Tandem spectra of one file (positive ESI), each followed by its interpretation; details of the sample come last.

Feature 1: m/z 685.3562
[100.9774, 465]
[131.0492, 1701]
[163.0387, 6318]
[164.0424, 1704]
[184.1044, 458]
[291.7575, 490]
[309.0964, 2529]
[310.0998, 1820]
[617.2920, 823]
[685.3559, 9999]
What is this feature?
Assigned ions: 617.2920 C31H46NaO11+, 163.0387 C9H7O3+. Ion C36H54NaO11+, likely [M+Na]+ of C36H54O11; structure open. Likely class: Steroids and steroid derivatives. Confidence 0.80. RT 7.0 min.

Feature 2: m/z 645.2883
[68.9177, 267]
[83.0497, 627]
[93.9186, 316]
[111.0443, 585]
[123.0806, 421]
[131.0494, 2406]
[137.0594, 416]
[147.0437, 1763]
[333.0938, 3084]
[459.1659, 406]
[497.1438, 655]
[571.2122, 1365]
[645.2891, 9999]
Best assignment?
Tentative composition C32H46NaO12+. Another ion of the same compound would help confirm this. Confidence 0.88. RT 7.1 min.

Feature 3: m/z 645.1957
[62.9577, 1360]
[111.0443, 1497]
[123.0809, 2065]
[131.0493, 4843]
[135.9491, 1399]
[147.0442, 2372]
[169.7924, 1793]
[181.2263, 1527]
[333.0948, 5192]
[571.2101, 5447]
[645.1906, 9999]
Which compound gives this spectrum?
By mass alone: 123.0809 C8H11O+, 111.0443 C6H7O2+. RT 7.1 min.

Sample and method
Species: Veronicastrum virginicum
MS platform: Orbitrap Fusion
Setting: botanical garden, adult live plants
Material: flower
Dataset: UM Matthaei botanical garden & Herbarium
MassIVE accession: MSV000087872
